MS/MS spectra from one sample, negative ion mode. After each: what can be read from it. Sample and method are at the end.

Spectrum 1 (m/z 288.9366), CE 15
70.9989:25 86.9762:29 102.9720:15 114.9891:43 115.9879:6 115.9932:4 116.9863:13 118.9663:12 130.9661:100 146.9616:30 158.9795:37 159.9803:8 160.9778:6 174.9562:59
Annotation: Reads as inorganic or metal-containing ion. Estimated probability 0.80. Elutes at 37 s.

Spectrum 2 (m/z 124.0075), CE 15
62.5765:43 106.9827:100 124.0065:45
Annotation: The ion is C2H6NO3S-. A better scan would help confirm this. Elutes at 45 s.

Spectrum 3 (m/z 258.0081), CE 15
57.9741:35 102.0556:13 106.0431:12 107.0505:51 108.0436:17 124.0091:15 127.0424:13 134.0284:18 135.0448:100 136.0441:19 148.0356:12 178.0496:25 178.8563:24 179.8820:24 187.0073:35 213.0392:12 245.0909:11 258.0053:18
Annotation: Tentative composition C9H8NO6S-. Estimated probability 0.58. Elutes at 84 s.
Peak assignments: 258.0053: C9H8NO6S- precursor; 187.0073: C7H7O4S- loss of C2HNO2; 178.0496: C9H8NO3- loss of SO3; 135.0448: C8H7O2-; 107.0505: C7H7O-

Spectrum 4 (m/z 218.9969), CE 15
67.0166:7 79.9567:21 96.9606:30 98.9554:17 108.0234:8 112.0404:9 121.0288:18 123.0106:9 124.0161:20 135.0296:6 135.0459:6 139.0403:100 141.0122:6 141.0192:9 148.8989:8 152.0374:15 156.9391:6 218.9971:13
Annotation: Likely formula C7H8O6S ([M-H]-, ion C7H7O6S-). Likely class: Organic sulfuric acids and derivatives. Estimated probability 0.90. Elutes at 100 s.
Peak assignments: 218.9971: C7H7O6S- precursor; 141.0192: C6H5O4- loss of CH2O2S; 139.0403: C7H7O3- loss of SO3; 121.0288: C7H5O2- loss of H2O4S; 96.9606: HO4S-

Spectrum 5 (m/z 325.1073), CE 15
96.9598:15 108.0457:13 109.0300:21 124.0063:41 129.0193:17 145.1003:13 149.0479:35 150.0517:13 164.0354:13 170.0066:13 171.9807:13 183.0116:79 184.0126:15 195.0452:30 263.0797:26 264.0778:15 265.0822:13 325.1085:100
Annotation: Tentative composition C11H21N2O7S-. The call may need more than this one scan. Estimated probability 0.73. Elutes at 101 s.
Chance of each structure for C11H22N2O7S [M-H]-: CC(C)(CO)C(O)C(=O)NCCC(=O)NCCS(=O)(=O)O, p=0.41; none of these, p=0.59
Peak assignments: 325.1085: C11H21N2O7S- precursor; 195.0452: C5H11N2O4S-; 183.0116: C8H7O3S-; 164.0354: C8H6NO3-; 129.0193: C5H5O4-; 124.0063: C2H6NO3S-; 109.0300: C6H5O2-; 108.0457: C6H6NO-; 96.9598: HO4S-

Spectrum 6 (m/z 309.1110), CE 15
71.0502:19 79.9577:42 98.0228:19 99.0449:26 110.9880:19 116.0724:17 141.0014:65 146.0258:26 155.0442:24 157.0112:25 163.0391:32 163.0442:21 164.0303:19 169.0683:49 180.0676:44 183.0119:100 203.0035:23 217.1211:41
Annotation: Losses from the precursor: C5H7NO3 to 180.0676. Small ions: 116.0724 C5H10NO2-. No confident formula. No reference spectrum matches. Elutes at 104 s.

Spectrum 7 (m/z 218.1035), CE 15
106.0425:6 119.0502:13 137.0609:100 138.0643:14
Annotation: Tentative composition C9H16NO5-. Estimated probability 0.75. Elutes at 117 s.
Peak assignments: 137.0609: C8H9O2- loss of CH7NO3; 119.0502: C8H7O- loss of CH9NO4

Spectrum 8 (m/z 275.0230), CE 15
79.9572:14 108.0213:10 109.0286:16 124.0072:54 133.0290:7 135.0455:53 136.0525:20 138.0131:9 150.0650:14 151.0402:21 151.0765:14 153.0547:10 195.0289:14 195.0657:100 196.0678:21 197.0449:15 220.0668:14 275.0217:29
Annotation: Likely formula C10H12O7S ([M-H]-, ion C10H11O7S-). Estimated probability 0.82. Elutes at 130 s.
Peak assignments: 275.0217: C10H11O7S- precursor; 197.0449: C9H9O5- loss of CH2O2S; 195.0657: C10H11O4- loss of SO3; 195.0289: C9H7O5- loss of CH4O2S; 153.0547: C8H9O3-; 151.0765: C9H11O2-; 151.0402: C8H7O3-; 135.0455: C8H7O2-; 133.0290: C8H5O2-; 109.0286: C6H5O2-

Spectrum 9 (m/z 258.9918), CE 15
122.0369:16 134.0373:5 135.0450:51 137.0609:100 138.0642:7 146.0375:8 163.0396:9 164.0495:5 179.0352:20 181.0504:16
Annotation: Tentative composition C9H7O7S-. Much of the strong signal is not assigned to this ion. Elutes at 131 s.

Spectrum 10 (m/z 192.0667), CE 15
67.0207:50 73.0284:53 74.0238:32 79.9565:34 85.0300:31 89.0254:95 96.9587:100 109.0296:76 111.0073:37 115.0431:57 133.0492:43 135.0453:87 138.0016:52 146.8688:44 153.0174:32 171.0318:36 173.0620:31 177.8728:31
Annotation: Tentative composition C10H10NO3-. Elutes at 152 s.

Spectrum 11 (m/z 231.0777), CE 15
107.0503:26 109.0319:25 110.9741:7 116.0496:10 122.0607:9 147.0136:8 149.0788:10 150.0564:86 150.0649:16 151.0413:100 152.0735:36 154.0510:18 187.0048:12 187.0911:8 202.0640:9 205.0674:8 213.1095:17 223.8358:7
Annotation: Tentative composition C12H11N2O3-. Estimated probability 0.58. Elutes at 160 s.
Peak assignments: 154.0510: C7H8NO3- loss of C5H3N; 151.0413: C8H7O3- loss of C4H4N2; 150.0564: C8H8NO2- loss of C4H3NO; 122.0607: C7H8NO-; 116.0496: C8H6N-; 107.0503: C7H7O-

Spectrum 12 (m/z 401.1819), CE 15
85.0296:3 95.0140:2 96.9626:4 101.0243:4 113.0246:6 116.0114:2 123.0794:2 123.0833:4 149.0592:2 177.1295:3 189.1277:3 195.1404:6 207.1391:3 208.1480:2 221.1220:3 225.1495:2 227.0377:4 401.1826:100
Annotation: Tentative composition C19H29O9-. Estimated probability 0.63. Elutes at 172 s.
Chance of each structure for C19H30O9 [M-H]-: CC(CCC1C(C(=O)O)=CC(=O)CC1(C)C)OC1OC(CO)C(O)C(O)C1O, p=0.14; none of these, p=0.86
Peak assignments: 401.1826: C19H29O9- precursor; 225.1495: C13H21O3-; 207.1391: C13H19O2-; 195.1404: C12H19O2-; 189.1277: C13H17O-; 177.1295: C12H17O-; 113.0246: C5H5O3-; 101.0243: C4H5O3-; 95.0140: C5H3O2-; 85.0296: C4H5O2-

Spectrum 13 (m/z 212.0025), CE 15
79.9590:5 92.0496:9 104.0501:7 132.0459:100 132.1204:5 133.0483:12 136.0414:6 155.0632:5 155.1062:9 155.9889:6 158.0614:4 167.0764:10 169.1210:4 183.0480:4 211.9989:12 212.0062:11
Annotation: [M-H]- of C8H7NO4S; best candidate, uncertain: Indoxyl sulfate, O=S(=O)(O)Oc1c[nH]c2ccccc12. A better scan would help confirm this. Estimated probability 0.68. Elutes at 173 s.
Chance of each structure for C8H7NO4S [M-H]-: Indoxyl sulfate, O=S(=O)(O)Oc1c[nH]c2ccccc12, p=0.68; none of these, p=0.32
Peak assignments: 136.0414: C7H6NO2- loss of CO2S; 132.0459: C8H6NO- loss of SO3; 104.0501: C7H6N-; 92.0496: C6H6N-

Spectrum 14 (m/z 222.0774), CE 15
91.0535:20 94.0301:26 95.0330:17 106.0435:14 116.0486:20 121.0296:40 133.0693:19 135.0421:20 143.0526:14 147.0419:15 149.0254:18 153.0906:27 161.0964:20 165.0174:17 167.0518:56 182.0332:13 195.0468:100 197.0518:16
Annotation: The ion is C11H12NO4-. A better scan would help confirm this. Much of the strong signal is not assigned to this ion. Elutes at 176 s.

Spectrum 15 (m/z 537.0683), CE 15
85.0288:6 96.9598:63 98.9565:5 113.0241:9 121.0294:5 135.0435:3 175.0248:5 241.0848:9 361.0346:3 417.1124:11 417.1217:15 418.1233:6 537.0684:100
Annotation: Formula candidates: C17H22N4O12PS-, score 0.69. Top candidate: [M-H]- of C17H23N4O12PS. If C17H22N4O12PS-: assigned ions: 417.1217 C15H22N4O8P-, 113.0241 C5H5O3-, 96.9598 HO4S-, 85.0288 C4H5O2-. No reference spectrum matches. Elutes at 194 s.

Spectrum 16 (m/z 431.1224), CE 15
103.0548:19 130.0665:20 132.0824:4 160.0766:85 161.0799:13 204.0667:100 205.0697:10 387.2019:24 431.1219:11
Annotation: Small ions: 130.0665 C9H8N-. Formula candidates: C19H19N4O8-, score 0.09. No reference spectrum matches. Elutes at 205 s.

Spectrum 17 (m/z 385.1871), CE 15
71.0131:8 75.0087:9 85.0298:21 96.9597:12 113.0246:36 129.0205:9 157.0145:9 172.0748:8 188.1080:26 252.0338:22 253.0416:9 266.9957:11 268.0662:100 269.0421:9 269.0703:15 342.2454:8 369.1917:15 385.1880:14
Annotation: Small ions: 113.0246 C5H5O3-, 85.0298 C4H5O2-, 75.0087 C2H3O3-, 71.0131 C3H3O2-. Formula candidates: C20H25N4O4-, score 0.12. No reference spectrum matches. Elutes at 214 s.

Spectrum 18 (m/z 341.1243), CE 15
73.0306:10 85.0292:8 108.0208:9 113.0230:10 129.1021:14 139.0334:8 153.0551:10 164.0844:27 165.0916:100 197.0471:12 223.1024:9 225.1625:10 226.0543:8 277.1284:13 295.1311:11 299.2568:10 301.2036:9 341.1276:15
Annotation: Tentative composition C16H21O8-. Estimated probability 0.72. Elutes at 214 s.
Chance of each structure for C16H22O8 [M-H]-: CC(C)(C)c1cc(OC2OC(C(=O)O)C(O)C(O)C2O)ccc1O, p=0.11; CCC(=O)CC1(O)C(Oc2ccc(O)cc2)OC(CO)C(O)C1O, p=0.04; CC(C)OCc1ccc(OC2OC(C(=O)O)C(O)C(O)C2O)cc1, p=0.03; none of these, p=0.82
Peak assignments: 341.1276: C16H21O8- precursor; 197.0471: C9H9O5-; 165.0916: C10H13O2-; 153.0551: C8H9O3-; 113.0230: C5H5O3-; 85.0292: C4H5O2-; 73.0306: C3H5O2-

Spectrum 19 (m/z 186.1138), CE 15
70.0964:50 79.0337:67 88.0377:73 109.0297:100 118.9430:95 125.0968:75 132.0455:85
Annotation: Tentative composition C9H16NO3-. Much of the strong signal is not assigned to this ion. Elutes at 231 s.

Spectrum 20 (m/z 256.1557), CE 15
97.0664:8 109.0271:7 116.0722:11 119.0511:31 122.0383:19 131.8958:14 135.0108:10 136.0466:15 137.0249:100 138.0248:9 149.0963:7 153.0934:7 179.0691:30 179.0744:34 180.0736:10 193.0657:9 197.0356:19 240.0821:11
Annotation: Small ions: 116.0722 C5H10NO2-. No confident formula. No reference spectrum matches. Elutes at 239 s.

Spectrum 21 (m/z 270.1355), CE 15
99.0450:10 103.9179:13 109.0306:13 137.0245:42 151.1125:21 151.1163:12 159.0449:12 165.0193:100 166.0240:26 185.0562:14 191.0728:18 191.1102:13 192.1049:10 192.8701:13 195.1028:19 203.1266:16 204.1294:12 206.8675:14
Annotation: Losses from the precursor: C2H5NO2 to 195.1028. Small ions: 109.0306 C6H5O2-. Formula candidates: C13H20NO5-, score 0.32. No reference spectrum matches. Elutes at 240 s.

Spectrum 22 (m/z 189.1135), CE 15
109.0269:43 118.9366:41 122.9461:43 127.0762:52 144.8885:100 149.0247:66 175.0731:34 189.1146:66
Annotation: Tentative composition C9H17O4-. A better scan would help confirm this. Much of the strong signal is not assigned to this ion. Elutes at 256 s.

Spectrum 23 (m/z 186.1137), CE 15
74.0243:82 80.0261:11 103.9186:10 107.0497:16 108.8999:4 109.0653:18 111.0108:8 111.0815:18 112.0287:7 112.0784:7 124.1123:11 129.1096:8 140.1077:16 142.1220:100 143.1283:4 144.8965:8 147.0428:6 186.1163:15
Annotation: The ion is C9H16NO3-. Estimated probability 0.95. Elutes at 260 s.
Peak assignments: 140.1077: C8H14NO- loss of CH2O2; 124.1123: C8H14N- loss of CH2O3; 112.0784: C6H10NO- loss of C3H6O2; 111.0815: C7H11O- loss of C2H5NO2; 109.0653: C7H9O- loss of C2H7NO2; 107.0497: C7H7O- loss of C2H9NO2; 74.0243: C2H4NO2-

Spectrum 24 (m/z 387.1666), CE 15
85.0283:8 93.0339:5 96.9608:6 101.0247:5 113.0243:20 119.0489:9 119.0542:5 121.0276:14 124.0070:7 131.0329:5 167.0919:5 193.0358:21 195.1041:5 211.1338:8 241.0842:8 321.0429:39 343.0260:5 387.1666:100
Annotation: Tentative composition C18H27O9-. The call may need more than this one scan. Estimated probability 0.77. Elutes at 263 s.
Chance of each structure for C18H28O9 [M-H]-: CC(=O)OCC1OC(OCC=C(C)CCC=C(C)C(=O)O)C(O)C(O)C1O (in silico), p=0.14; CC(=O)OCC1OC(OCC(C)=CCCC(C)=CC(=O)O)C(O)C(O)C1O (in silico), p=0.03; none of these, p=0.83
Peak assignments: 387.1666: C18H27O9- precursor; 211.1338: C12H19O3-; 195.1041: C11H15O3-; 193.0358: C6H9O7-; 167.0919: C6H15O5-; 119.0489: C8H7O-; 113.0243: C5H5O3-; 101.0247: C4H5O3-; 93.0339: C6H5O-; 85.0283: C4H5O2-

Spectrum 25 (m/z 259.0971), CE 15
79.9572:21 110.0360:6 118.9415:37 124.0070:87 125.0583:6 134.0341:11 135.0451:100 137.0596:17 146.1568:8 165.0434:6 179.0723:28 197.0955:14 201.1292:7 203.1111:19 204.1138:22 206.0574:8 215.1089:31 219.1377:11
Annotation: Tentative composition C15H15O4-. Much of the strong signal is not assigned to this ion. Elutes at 268 s.

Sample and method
Instrument: Waters SYNAPT G2-S
